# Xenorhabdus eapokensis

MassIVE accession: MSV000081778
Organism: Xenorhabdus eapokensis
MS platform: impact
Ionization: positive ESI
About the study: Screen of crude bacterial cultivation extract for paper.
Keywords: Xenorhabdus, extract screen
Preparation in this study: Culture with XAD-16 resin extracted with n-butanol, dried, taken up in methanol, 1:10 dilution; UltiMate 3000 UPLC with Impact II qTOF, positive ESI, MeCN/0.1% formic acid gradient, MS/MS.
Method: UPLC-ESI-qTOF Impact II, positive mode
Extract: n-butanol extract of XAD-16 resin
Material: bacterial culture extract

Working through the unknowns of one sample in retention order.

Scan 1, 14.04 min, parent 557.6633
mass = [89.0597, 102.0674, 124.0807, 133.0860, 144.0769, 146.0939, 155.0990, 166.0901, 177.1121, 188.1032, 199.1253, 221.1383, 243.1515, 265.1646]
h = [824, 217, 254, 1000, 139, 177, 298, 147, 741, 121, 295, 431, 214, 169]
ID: By mass alone: 89.0597 C4H9O2+. Formula: undetermined. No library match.

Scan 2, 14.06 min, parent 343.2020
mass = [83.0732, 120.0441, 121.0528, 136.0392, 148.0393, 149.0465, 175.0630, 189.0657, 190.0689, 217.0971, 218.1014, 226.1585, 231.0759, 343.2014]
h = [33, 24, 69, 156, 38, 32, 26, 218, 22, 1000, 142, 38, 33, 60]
assignment = ["", "", "", "C7H6NO2+", "", "", "", "C10H9N2O2+", "", "C12H13N2O2+", "", "", "", "C20H27N2O3+ (precursor)"]
ID: C20H27N2O3+; most likely C20H26N2O3 as [M+H]+. No structure assigned.

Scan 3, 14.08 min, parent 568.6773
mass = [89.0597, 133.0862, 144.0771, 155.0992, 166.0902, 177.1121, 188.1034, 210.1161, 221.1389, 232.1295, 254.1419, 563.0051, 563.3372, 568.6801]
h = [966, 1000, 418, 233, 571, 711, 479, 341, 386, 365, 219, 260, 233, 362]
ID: By mass alone: 89.0597 C4H9O2+. Formula: undetermined. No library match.
